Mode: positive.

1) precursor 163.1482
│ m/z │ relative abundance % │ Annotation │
│ 79.0544 │ 16 │ C6H7+ (C6H12 lost) │
│ 81.0702 │ 22 │ C6H9+ (C6H10 lost) │
│ 91.0544 │ 33 │ C7H7+ (C5H12 lost) │
│ 93.0701 │ 32 │ C7H9+ (C5H10 lost) │
│ 95.0857 │ 22 │ C7H11+ (C5H8 lost) │
│ 105.0337 │ 4 │  │
│ 105.0702 │ 7 │ C8H9+ (C4H10 lost) │
│ 107.0857 │ 58 │ C8H11+ (C4H8 lost) │
│ 116.0622 │ 7 │  │
│ 117.0699 │ 9 │  │
│ 119.0856 │ 4 │ C9H11+ (C3H8 lost) │
│ 121.0650 │ 7 │  │
│ 121.1014 │ 43 │ C9H13+ (C3H6 lost) │
│ 129.0702 │ 7 │  │
│ 131.0858 │ 100 │  │
│ 135.0807 │ 35 │  │
│ 135.1170 │ 14 │ C10H15+ (C2H4 lost) │
│ 145.0652 │ 4 │  │
│ 145.1014 │ 11 │  │
│ 163.1484 │ 85 │ C12H19+ (precursor) │
-> Ion formula C12H19+; adduct and structure open. May be an in-source fragment. Confidence 0.91. Observed at 9.0 min.

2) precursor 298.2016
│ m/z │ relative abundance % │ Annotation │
│ 97.1013 │ 64 │ C7H13+ │
│ 105.0699 │ 5 │ C8H9+ │
│ 107.0493 │ 11 │ C7H7O+ │
│ 107.0857 │ 7 │ C8H11+ │
│ 115.1119 │ 54 │ C7H15O+ │
│ 119.0854 │ 5 │ C9H11+ │
│ 121.1012 │ 8 │ C9H13+ │
│ 123.1168 │ 9 │ C9H15+ │
│ 133.0650 │ 5 │ C9H9O+ │
│ 147.0807 │ 8 │ C10H11O+ │
│ 147.1169 │ 5 │ C11H15+ │
│ 149.0962 │ 9 │ C10H13O+ │
│ 161.0963 │ 10 │ C11H13O+ │
│ 167.0706 │ 16 │ C9H11O3+ │
│ 179.0705 │ 100 │  │
│ 179.1059 │ 13 │  │
│ 185.1328 │ 6 │ C14H17+ │
│ 189.0913 │ 5 │  │
│ 189.1268 │ 7 │ C13H17O+ │
│ 193.0861 │ 50 │  │
│ 203.1073 │ 5 │ C13H15O2+ (C3H13NO2 lost) │
│ 203.1432 │ 25 │ C14H19O+ (C2H9NO3 lost) │
│ 207.1018 │ 11 │  │
│ 213.1272 │ 6 │ C15H17O+ (CH11NO3 lost) │
│ 220.1420 │ 6 │  │
│ 221.1176 │ 39 │ C13H17O3+ (C3H11NO lost) │
│ 221.1512 │ 6 │  │
│ 231.1382 │ 14 │ C15H19O2+ (CH9NO2 lost) │
│ 235.1696 │ 12 │ C15H23O2+ (CH5NO2 lost) │
│ 245.1538 │ 8 │ C16H21O2+ (2 H2O + NH3 lost) │
│ 249.1128 │ 6 │  │
│ 249.1489 │ 10 │ C15H21O3+ (CH7NO lost) │
│ 263.1291 │ 5 │  │
│ 263.1646 │ 45 │ C16H23O3+ (H2O + NH3 lost) │
│ 281.1389 │ 7 │  │
│ 281.1749 │ 18 │ C16H25O4+ (NH3 lost) │
-> Ion C16H28NO4+, likely [M+NH4]+ of C16H24O4; structure open. Confidence 0.97. Observed at 8.9 min.

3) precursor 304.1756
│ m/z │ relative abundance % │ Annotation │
│ 109.0650 │ 81 │ C7H9O+ │
│ 135.0806 │ 29 │ C9H11O+ │
│ 163.0756 │ 6 │ C10H11O2+ │
│ 164.1518 │ 8 │  │
│ 181.1782 │ 9 │  │
│ 195.1017 │ 48 │ C11H15O3+ │
│ 209.1729 │ 6 │  │
│ 226.1805 │ 27 │ C13H24NO2+ (CH2O4 lost) │
│ 227.1838 │ 100 │  │
│ 259.2108 │ 17 │  │
│ 260.1942 │ 12 │  │
-> Ion formula C14H26NO6+; adduct and structure open. Confidence 1.00. Observed at 8.9 min.

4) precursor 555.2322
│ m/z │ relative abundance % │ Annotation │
│ 79.0545 │ 24 │ C6H7+ │
│ 81.0702 │ 11 │ C6H9+ │
│ 86.0966 │ 10 │ C5H12N+ │
│ 93.0699 │ 8 │ C7H9+ │
│ 97.0108 │ 12 │ C5H5S+ │
│ 98.0965 │ 8 │ C6H12N+ │
│ 107.0493 │ 55 │ C7H7O+ │
│ 111.0263 │ 17 │ C6H7S+ │
│ 128.0530 │ 14 │ C6H10NS+ │
│ 139.0211 │ 14 │ C7H7OS+ │
│ 141.0370 │ 18 │ C7H9OS+ │
│ 145.0141 │ 9 │  │
│ 146.0096 │ 21 │  │
│ 153.0660 │ 18 │ C7H9N2O2+ │
│ 169.1337 │ 11 │ C9H17N2O+ │
│ 172.0252 │ 14 │  │
│ 173.0091 │ 48 │  │
│ 178.1228 │ 65 │ C11H16NO+ │
│ 180.1385 │ 97 │ C11H18NO+ │
│ 185.0380 │ 12 │  │
│ 206.1177 │ 66 │ C12H16NO2+ │
│ 207.1134 │ 9 │ C11H15N2O2+ │
│ 210.0948 │ 9 │ C11H16NOS+ │
│ 212.1108 │ 34 │ C11H18NOS+ │
│ 214.0357 │ 12 │  │
│ 240.1057 │ 29 │ C12H18NO2S+ │
│ 244.0827 │ 100 │  │
│ 272.0776 │ 85 │ C12H18NO2S2+ │
│ 278.1138 │ 18 │ C13H16N3O4+ │
│ 285.1094 │ 36 │  │
│ 310.0857 │ 8 │ C13H16N3O4S+ │
│ 313.1041 │ 36 │  │
│ 341.0996 │ 40 │ C15H21N2O3S2+ │
│ 396.1406 │ 10 │ C18H26N3O3S2+ │
│ 424.1365 │ 68 │ C19H26N3O4S2+ │
│ 537.3967 │ 39 │  │
-> Tentatively CC=C1NC(=O)C2CCSSCCC=CC(CC(=O)NC(C(C)C)C(=O)N2)OC(=O)C(C(C)C)NC1=O or a related isomer (C25H38N4O6S2, [M+H]+). Class: Peptidomimetics. Confidence 0.51. Observed at 8.7 min.

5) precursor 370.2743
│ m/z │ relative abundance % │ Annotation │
│ 81.0701 │ 11 │ C6H9+ │
│ 93.0700 │ 10 │ C7H9+ │
│ 95.0857 │ 13 │ C7H11+ │
│ 105.0701 │ 12 │ C8H9+ │
│ 107.0856 │ 12 │ C8H11+ │
│ 119.0857 │ 17 │ C9H11+ │
│ 129.0701 │ 10 │ C10H9+ │
│ 131.0857 │ 17 │ C10H11+ │
│ 133.1013 │ 13 │ C10H13+ │
│ 143.0856 │ 12 │ C11H11+ │
│ 145.1013 │ 19 │ C11H13+ │
│ 155.0860 │ 10 │ C12H11+ │
│ 157.1014 │ 12 │ C12H13+ │
│ 159.1171 │ 11 │ C12H15+ │
│ 161.0962 │ 10 │ C11H13O+ │
│ 169.1013 │ 13 │ C13H13+ │
│ 171.1167 │ 16 │ C13H15+ │
│ 173.0963 │ 11 │ C12H13O+ │
│ 183.1171 │ 13 │ C14H15+ │
│ 197.1327 │ 12 │ C15H17+ │
│ 211.1485 │ 17 │ C16H19+ │
│ 223.1494 │ 11 │ C17H19+ │
│ 243.1382 │ 12 │ C16H19O2+ │
│ 257.1537 │ 12 │ C17H21O2+ │
│ 261.1477 │ 10 │  │
│ 275.1647 │ 15 │  │
│ 303.1593 │ 22 │  │
│ 309.2215 │ 10 │ C22H29O+ (C2H7NO lost) │
│ 321.1328 │ 11 │  │
│ 321.1699 │ 25 │  │
│ 335.1857 │ 20 │  │
│ 339.2323 │ 100 │ C23H31O2+ (CH5N lost) │
│ 341.2487 │ 11 │ C23H33O2+ (CH3N lost) │
│ 353.1949 │ 10 │  │
│ 353.2469 │ 11 │ C24H33O2+ (NH3 lost) │
│ 370.2745 │ 52 │ C24H36NO2+ (precursor) │
-> Best ion formula, uncertain: C24H36NO2+. Confidence 0.84. Observed at 8.9 min.

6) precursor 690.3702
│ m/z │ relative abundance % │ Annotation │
│ 79.0543 │ 21 │ C6H7+ │
│ 81.0701 │ 30 │ C6H9+ │
│ 85.0285 │ 23 │ C4H5O2+ │
│ 91.0390 │ 19 │ C3H7O3+ │
│ 91.0542 │ 24 │ C7H7+ │
│ 93.0700 │ 23 │ C7H9+ │
│ 95.0494 │ 28 │ C6H7O+ │
│ 95.0855 │ 31 │ C7H11+ │
│ 105.0700 │ 33 │ C8H9+ │
│ 107.0855 │ 23 │ C8H11+ │
│ 109.0648 │ 23 │ C7H9O+ │
│ 117.0701 │ 24 │ C9H9+ │
│ 119.0856 │ 36 │ C9H11+ │
│ 121.0649 │ 19 │ C8H9O+ │
│ 121.1011 │ 27 │ C9H13+ │
│ 123.0804 │ 17 │ C8H11O+ │
│ 127.0390 │ 17 │ C6H7O3+ │
│ 131.0856 │ 29 │ C10H11+ │
│ 133.1013 │ 26 │ C10H13+ │
│ 143.0856 │ 18 │ C11H11+ │
│ 145.1013 │ 26 │ C11H13+ │
│ 147.0804 │ 18 │ C10H11O+ │
│ 147.1169 │ 22 │ C11H15+ │
│ 149.0965 │ 19 │ C10H13O+ │
│ 155.0856 │ 18 │ C12H11+ │
│ 159.1171 │ 33 │ C12H15+ │
│ 169.1013 │ 18 │ C13H13+ │
│ 171.1380 │ 100 │ C10H19O2+ │
│ 173.0962 │ 18 │ C12H13O+ │
│ 173.1326 │ 33 │ C13H17+ │
│ 183.1173 │ 19 │ C14H15+ │
│ 213.1641 │ 17 │ C16H21+ │
│ 215.1801 │ 56 │ C16H23+ │
│ 229.1942 │ 27 │  │
│ 239.1789 │ 35 │ C18H23+ │
│ 257.1903 │ 47 │ C18H25O+ │
-> Best ion formula, uncertain: C33H56NO14+. Observed at 9.1 min.

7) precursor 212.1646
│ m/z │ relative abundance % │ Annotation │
│ 81.0702 │ 6 │ C6H9+ │
│ 82.0734 │ 6 │  │
│ 83.0858 │ 5 │ C6H11+ │
│ 84.0887 │ 4 │  │
│ 86.0602 │ 5 │ C4H8NO+ │
│ 91.0543 │ 4 │ C7H7+ │
│ 93.0700 │ 3 │ C7H9+ │
│ 94.0738 │ 3 │  │
│ 95.0856 │ 13 │ C7H11+ │
│ 96.0809 │ 5 │ C6H10N+ │
│ 96.0888 │ 12 │  │
│ 97.1014 │ 3 │ C7H13+ │
│ 98.0965 │ 3 │ C6H12N+ │
│ 100.0394 │ 29 │ C4H6NO2+ │
│ 100.1120 │ 5 │ C6H14N+ │
│ 106.0734 │ 5 │  │
│ 107.0855 │ 4 │ C8H11+ │
│ 109.1013 │ 7 │ C8H13+ │
│ 110.1048 │ 9 │  │
│ 119.0858 │ 4 │ C9H11+ (C3H11NO2 lost) │
│ 120.0891 │ 12 │  │
│ 124.1121 │ 3 │ C8H14N+ (C4H8O2 lost) │
│ 126.1277 │ 7 │ C8H16N+ (C4H6O2 lost) │
│ 134.1047 │ 10 │  │
│ 136.1199 │ 3 │  │
│ 141.1391 │ 11 │  │
│ 148.0840 │ 5 │  │
│ 148.1199 │ 3 │  │
│ 152.1517 │ 3 │  │
│ 156.1022 │ 48 │ C8H14NO2+ (C4H8 lost) │
│ 167.1545 │ 11 │  │
│ 176.1519 │ 16 │  │
│ 184.1700 │ 6 │ C11H22NO+ (CO lost) │
│ 194.1618 │ 6 │  │
│ 195.1231 │ 3 │  │
│ 212.1648 │ 100 │ C12H22NO2+ (precursor) │
-> Ion C12H22NO2+, likely [M+H]+ of C12H21NO2; structure open. Confidence 0.80. Observed at 9.2 min.

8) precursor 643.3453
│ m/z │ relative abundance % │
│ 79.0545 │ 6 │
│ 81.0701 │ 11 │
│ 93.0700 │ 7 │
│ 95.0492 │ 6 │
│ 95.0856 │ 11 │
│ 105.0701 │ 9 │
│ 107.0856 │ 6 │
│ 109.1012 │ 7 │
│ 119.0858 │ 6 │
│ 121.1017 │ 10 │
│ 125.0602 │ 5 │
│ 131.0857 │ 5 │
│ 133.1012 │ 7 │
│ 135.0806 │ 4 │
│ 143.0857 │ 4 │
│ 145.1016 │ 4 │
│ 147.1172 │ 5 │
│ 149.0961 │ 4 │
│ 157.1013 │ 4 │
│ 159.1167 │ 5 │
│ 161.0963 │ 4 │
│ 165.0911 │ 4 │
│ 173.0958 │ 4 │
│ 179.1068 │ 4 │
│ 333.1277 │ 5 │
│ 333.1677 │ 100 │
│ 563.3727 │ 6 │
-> Formula candidates: C34H52NaO10+, score 0.29. Fragments with one fitting formula: 133.1012 C10H13+, 131.0857 C10H11+, 125.0602 C7H9O2+, 121.1017 C9H13+, 119.0858 C9H11+, 109.1012 C8H13+, 107.0856 C8H11+, 105.0701 C8H9+, 95.0856 C7H11+, 95.0492 C6H7O+, 93.0700 C7H9+, 81.0701 C6H9+, 79.0545 C6H7+. Observed at 9.2 min.

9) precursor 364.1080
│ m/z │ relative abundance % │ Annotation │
│ 97.0649 │ 100 │ C6H9O+ │
│ 214.0632 │ 6 │ C10H13ClNO2+ │
│ 250.0399 │ 14 │ C10H14Cl2NO2+ │
│ 329.1758 │ 5 │  │
│ 346.0975 │ 10 │ C16H22Cl2NO3+ (H2O lost) │
│ 347.1858 │ 5 │  │
-> Ion C16H24Cl2NO4+, likely [M+H]+ of C16H23Cl2NO4; structure open. Confidence 0.83. Observed at 8.6 min.

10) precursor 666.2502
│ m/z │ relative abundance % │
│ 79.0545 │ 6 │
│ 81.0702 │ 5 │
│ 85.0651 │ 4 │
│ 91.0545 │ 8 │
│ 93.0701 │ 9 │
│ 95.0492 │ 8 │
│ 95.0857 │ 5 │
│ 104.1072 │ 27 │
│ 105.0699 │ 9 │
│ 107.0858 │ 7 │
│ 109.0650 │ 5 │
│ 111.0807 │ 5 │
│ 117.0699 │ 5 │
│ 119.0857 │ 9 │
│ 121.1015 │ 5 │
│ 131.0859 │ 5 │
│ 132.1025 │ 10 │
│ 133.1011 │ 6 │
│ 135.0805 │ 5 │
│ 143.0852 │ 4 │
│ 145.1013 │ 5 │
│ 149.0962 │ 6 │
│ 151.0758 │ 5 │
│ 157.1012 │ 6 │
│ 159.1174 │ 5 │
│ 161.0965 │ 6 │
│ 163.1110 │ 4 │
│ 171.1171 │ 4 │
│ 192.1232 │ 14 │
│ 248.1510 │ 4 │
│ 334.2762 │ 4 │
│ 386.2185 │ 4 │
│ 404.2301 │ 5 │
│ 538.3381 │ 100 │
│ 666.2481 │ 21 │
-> Fragments with one fitting formula: 157.1012 C12H13+, 149.0962 C10H13O+, 145.1013 C11H13+, 133.1011 C10H13+, 132.1025 C6H14NO2+, 131.0859 C10H11+, 121.1015 C9H13+, 119.0857 C9H11+, 109.0650 C7H9O+, 107.0858 C8H11+, 105.0699 C8H9+, 104.1072 C5H14NO+, 95.0857 C7H11+, 95.0492 C6H7O+, 93.0701 C7H9+, 91.0545 C7H7+, 81.0702 C6H9+, 79.0545 C6H7+. Often a marker: 104.1072 (choline); isomers are possible. Observed at 8.6 min.

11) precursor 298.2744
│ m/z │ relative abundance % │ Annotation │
│ 79.0545 │ 6 │ C6H7+ │
│ 81.0701 │ 10 │ C6H9+ │
│ 83.0858 │ 5 │ C6H11+ │
│ 91.0544 │ 6 │ C7H7+ │
│ 93.0701 │ 8 │ C7H9+ │
│ 95.0856 │ 12 │ C7H11+ │
│ 105.0701 │ 5 │ C8H9+ │
│ 107.0493 │ 5 │ C7H7O+ │
│ 107.0856 │ 6 │ C8H11+ │
│ 109.1014 │ 7 │ C8H13+ │
│ 115.0755 │ 7 │ C6H11O2+ │
│ 119.0857 │ 6 │ C9H11+ │
│ 121.1013 │ 8 │ C9H13+ │
│ 133.1013 │ 6 │ C10H13+ │
│ 147.1172 │ 4 │ C11H15+ │
│ 179.1069 │ 5 │  │
│ 189.0912 │ 9 │  │
│ 189.1275 │ 5 │  │
│ 203.1069 │ 7 │  │
│ 203.1433 │ 6 │  │
│ 207.1019 │ 11 │  │
│ 216.1102 │ 4 │  │
│ 221.1537 │ 4 │  │
│ 231.1381 │ 8 │  │
│ 235.1695 │ 8 │  │
│ 249.1488 │ 10 │  │
│ 250.2533 │ 9 │ C17H32N+ (CH4O2 lost) │
│ 262.2530 │ 5 │ C18H32N+ (2 H2O lost) │
│ 263.1645 │ 10 │  │
│ 280.2638 │ 100 │ C18H34NO+ (H2O lost) │
│ 281.1751 │ 9 │  │
-> A weak lead: SPB 18:2;O2, C18H35NO2, [M+H]+. Confidence 0.57. Observed at 9.3 min.

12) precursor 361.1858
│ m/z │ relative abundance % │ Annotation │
│ 81.0702 │ 19 │ C6H9+ │
│ 83.0494 │ 21 │ C5H7O+ │
│ 85.0650 │ 20 │ C5H9O+ │
│ 93.0702 │ 19 │ C7H9+ │
│ 95.0857 │ 22 │ C7H11+ │
│ 105.0700 │ 19 │ C8H9+ │
│ 107.0857 │ 25 │ C8H11+ │
│ 109.0650 │ 20 │ C7H9O+ │
│ 109.1014 │ 18 │ C8H13+ │
│ 111.0442 │ 46 │ C6H7O2+ │
│ 115.0756 │ 20 │ C6H11O2+ │
│ 119.0857 │ 22 │ C9H11+ │
│ 121.1013 │ 18 │ C9H13+ │
│ 123.0806 │ 18 │ C8H11O+ │
│ 129.0546 │ 18 │ C6H9O3+ │
│ 133.1013 │ 19 │ C10H13+ │
│ 135.0806 │ 19 │ C9H11O+ │
│ 143.0705 │ 19 │ C7H11O3+ │
│ 145.1013 │ 23 │ C11H13+ │
│ 157.1012 │ 22 │ C12H13+ │
│ 159.0806 │ 17 │ C11H11O+ │
│ 159.1171 │ 18 │ C12H15+ │
│ 161.0962 │ 18 │ C11H13O+ │
│ 171.1170 │ 19 │ C13H15+ │
│ 173.0962 │ 18 │ C12H13O+ │
│ 201.1120 │ 100 │ C10H17O4+ │
│ 241.1594 │ 18 │  │
│ 255.1390 │ 20 │  │
│ 269.1545 │ 24 │  │
│ 283.1699 │ 39 │  │
│ 287.1645 │ 31 │  │
│ 301.1804 │ 30 │  │
│ 311.1644 │ 70 │  │
│ 329.1386 │ 18 │  │
│ 329.1755 │ 48 │  │
│ 343.1909 │ 44 │  │
-> Best ion formula, uncertain: C17H29O8+. Another ion of the same compound would help confirm this. Confidence 0.84. Observed at 9.1 min.

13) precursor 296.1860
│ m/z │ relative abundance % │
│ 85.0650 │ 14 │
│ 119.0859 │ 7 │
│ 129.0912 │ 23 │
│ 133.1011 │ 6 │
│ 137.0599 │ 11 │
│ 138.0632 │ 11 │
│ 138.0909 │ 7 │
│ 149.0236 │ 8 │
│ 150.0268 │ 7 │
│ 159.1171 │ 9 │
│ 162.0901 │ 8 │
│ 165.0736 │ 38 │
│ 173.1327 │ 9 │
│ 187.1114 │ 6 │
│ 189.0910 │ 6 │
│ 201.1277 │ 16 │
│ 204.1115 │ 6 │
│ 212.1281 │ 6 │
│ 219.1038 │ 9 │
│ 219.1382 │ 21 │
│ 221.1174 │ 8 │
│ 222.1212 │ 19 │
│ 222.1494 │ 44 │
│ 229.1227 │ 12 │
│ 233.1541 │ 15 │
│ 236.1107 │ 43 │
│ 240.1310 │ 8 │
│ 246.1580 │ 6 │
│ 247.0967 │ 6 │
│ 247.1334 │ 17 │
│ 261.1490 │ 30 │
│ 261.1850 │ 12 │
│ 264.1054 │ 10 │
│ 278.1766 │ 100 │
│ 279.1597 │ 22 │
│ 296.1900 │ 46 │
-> Ion formula C16H26NO4+; adduct and structure open. Observed at 9.1 min.

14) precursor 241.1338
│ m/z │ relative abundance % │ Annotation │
│ 81.0701 │ 5 │ C6H9+ │
│ 85.0286 │ 22 │  │
│ 93.0701 │ 9 │ C7H9+ │
│ 95.0857 │ 9 │ C7H11+ │
│ 97.0650 │ 9 │ C6H9O+ │
│ 107.0857 │ 9 │ C8H11+ │
│ 109.1014 │ 5 │ C8H13+ │
│ 119.0857 │ 8 │ C9H11+ │
│ 121.1013 │ 16 │ C9H13+ │
│ 123.0804 │ 4 │ C8H11O+ │
│ 135.0806 │ 5 │ C9H11O+ │
│ 135.1171 │ 6 │  │
│ 139.0756 │ 23 │  │
│ 145.1014 │ 7 │ C11H13+ (C4H4N2O lost) │
│ 149.0963 │ 9 │ C10H13O+ (C5H4N2 lost) │
│ 153.0910 │ 5 │  │
│ 155.0707 │ 8 │  │
│ 163.1121 │ 13 │ C11H15O+ (C4H2N2 lost) │
│ 167.0342 │ 6 │  │
│ 168.0810 │ 32 │ C12H10N+ (C3H7NO lost) │
│ 171.0654 │ 6 │  │
│ 177.0915 │ 7 │  │
│ 177.1641 │ 5 │  │
│ 181.1226 │ 8 │  │
│ 183.1019 │ 6 │  │
│ 185.0811 │ 33 │  │
│ 191.1070 │ 6 │  │
│ 195.1017 │ 6 │  │
│ 196.0759 │ 100 │ C13H10NO+ (C2H7N lost) │
│ 205.1224 │ 5 │  │
│ 209.1181 │ 12 │  │
│ 209.1539 │ 26 │  │
│ 223.0967 │ 14 │  │
│ 223.1328 │ 13 │  │
│ 223.1692 │ 17 │  │
│ 241.1360 │ 37 │ C15H17N2O+ (precursor) │
-> Best ion formula, uncertain: C15H17N2O+. Confidence 0.56. Observed at 8.6 min.

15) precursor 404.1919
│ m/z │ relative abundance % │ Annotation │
│ 91.0543 │ 9 │ C7H7+ │
│ 93.0700 │ 4 │ C7H9+ │
│ 95.0493 │ 9 │ C6H7O+ │
│ 109.0649 │ 9 │ C7H9O+ │
│ 119.0859 │ 4 │ C9H11+ │
│ 133.0286 │ 5 │ C8H5O2+ │
│ 137.0599 │ 100 │ C8H9O2+ │
│ 165.0549 │ 38 │ C9H9O3+ │
│ 197.0810 │ 22 │ C10H13O4+ │
│ 369.1677 │ 4 │  │
-> Best ion formula, uncertain: C18H30NO9+. Confidence 0.56. Observed at 8.7 min.

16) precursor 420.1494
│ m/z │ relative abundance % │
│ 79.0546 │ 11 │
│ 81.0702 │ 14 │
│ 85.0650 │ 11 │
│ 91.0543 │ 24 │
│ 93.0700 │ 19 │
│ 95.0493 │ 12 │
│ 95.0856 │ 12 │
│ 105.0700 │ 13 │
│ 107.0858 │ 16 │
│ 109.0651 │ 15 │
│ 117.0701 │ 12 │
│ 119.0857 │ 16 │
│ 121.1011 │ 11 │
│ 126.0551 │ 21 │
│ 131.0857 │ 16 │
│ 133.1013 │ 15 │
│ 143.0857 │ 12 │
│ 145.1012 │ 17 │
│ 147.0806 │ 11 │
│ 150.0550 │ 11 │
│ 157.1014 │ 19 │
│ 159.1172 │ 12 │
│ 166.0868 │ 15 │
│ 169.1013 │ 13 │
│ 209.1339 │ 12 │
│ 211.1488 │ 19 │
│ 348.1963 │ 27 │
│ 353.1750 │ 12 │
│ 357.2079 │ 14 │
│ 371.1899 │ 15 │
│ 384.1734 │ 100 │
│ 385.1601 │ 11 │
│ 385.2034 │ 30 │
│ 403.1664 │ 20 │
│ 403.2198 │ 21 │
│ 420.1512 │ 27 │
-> Formula candidates: C23H28Cl2NO2+, score 0.12. Losses from the precursor: HCl to 384.1734. Fragments with one fitting formula: 169.1013 C13H13+, 166.0868 C9H12NO2+, 159.1172 C12H15+, 157.1014 C12H13+, 145.1012 C11H13+, 143.0857 C11H11+, 133.1013 C10H13+, 131.0857 C10H11+, 126.0551 C6H8NO2+, 121.1011 C9H13+, 119.0857 C9H11+, 117.0701 C9H9+, 109.0651 C7H9O+, 107.0858 C8H11+, 105.0700 C8H9+, 95.0856 C7H11+, 95.0493 C6H7O+, 93.0700 C7H9+, 91.0543 C7H7+, 85.0650 C5H9O+, 81.0702 C6H9+, 79.0546 C6H7+. Often a marker: 91.0543 (benzyl or tropylium); isomers are possible. Observed at 8.6 min.

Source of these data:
Source given for the study: Ocean Environmental Samples
MS platform: Q Exactive
Sample metadata: method: Q Exactive LC-MS
Study: 220420 PlumesBlooms EnvMetabOrbi
Keywords: Ocean
